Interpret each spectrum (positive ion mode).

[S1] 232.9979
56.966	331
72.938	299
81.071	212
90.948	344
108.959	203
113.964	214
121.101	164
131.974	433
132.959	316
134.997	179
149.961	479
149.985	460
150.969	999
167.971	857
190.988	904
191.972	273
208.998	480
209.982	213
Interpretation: Likely inorganic or metal-containing ion. Energy setting: 27.5.

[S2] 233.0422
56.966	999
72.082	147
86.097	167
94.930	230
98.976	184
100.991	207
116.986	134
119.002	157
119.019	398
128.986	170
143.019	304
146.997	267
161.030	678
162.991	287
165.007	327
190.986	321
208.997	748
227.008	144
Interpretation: Reads as calcium adduct ion (CaC4H14N2O5Na+). Energy setting: 27.5.

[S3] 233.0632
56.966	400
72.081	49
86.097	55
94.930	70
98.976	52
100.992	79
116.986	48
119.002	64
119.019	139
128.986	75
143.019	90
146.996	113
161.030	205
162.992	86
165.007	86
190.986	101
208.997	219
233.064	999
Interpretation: Formula: undetermined. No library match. Energy setting: 27.5.

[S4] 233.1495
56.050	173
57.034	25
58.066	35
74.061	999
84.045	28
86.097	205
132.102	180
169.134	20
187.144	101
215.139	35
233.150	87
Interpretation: Ion C10H21N2O4+, likely [M+H]+ of C10H20N2O4; structure open. Likely class: Carboxylic acids and derivatives. Energy setting: 27.5.
Structure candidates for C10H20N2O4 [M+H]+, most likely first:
Threonylleucine, CC(C)CC(NC(=O)C(N)C(C)O)C(=O)O: 30%
Thr-Ile, CCC(C)C(NC(=O)C(N)C(C)O)C(=O)O: 10%
not listed: 60%
Peak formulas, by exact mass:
56.050 C3H6N+
74.061 C3H8NO+
86.097 C5H12N+
132.102 C6H14NO2+
187.144 C9H19N2O2+ (loss of CH2O2)
233.150 C10H21N2O4+ precursor

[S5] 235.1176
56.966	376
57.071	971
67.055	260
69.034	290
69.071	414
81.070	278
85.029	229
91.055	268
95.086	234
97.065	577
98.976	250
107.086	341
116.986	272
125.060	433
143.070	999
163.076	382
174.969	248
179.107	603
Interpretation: By mass alone: 143.070 C7H11O3+, 97.065 C6H9O+, 95.086 C7H11+, 85.029 C4H5O2+, 81.070 C6H9+. Formula: undetermined. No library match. Energy setting: 27.5.

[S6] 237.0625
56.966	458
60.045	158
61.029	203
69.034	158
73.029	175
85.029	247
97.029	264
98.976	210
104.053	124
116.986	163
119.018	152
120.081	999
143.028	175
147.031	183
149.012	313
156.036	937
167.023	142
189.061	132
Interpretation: Neutral losses: CH4S to 189.061. By mass alone: 97.029 C5H5O2+, 85.029 C4H5O2+. Formula: undetermined. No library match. Energy setting: 27.5.

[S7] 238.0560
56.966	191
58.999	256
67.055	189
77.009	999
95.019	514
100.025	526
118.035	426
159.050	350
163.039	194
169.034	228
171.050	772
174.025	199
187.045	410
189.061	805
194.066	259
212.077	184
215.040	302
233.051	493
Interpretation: Neutral losses: CO2 to 194.066. Formula: undetermined. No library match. Energy setting: 27.5.

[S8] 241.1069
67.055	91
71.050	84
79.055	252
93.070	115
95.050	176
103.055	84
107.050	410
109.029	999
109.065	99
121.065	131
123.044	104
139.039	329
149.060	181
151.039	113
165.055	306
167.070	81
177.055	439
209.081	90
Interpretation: Ion C12H17O5+, likely [M+H]+ of C12H16O5; structure open. Energy setting: 27.5.
Structure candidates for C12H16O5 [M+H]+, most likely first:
COC(=O)C1=COC(OC)C2C(C)C(=O)CC12: 11%
COC(=O)C1=COC(C)C(C=O)C1CC(C)=O: 6%
COC(=O)C1=COC(OC)C2C(C=O)CCC12: 4%
not listed: 79%
Peak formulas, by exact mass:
67.055 C5H7+
71.050 C4H7O+
79.055 C6H7+
93.070 C7H9+
95.050 C6H7O+
103.055 C8H7+
107.050 C7H7O+
109.029 C6H5O2+
109.065 C7H9O+
121.065 C8H9O+
123.044 C7H7O2+
139.039 C7H7O3+
149.060 C9H9O2+ (loss of C3H8O3)
151.039 C8H7O3+ (loss of C4H10O2)
165.055 C9H9O3+ (loss of C3H8O2)
167.070 C9H11O3+ (loss of C3H6O2)
177.055 C10H9O3+ (loss of C2H8O2)
209.081 C11H13O4+ (loss of CH4O)

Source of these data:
Study organism: Hydrangea macrophylla
Mass spectrometer: Q Exactive
Project: Reference metabolome of Hydrangea macrophylla, several tissues, redundant spectra removed
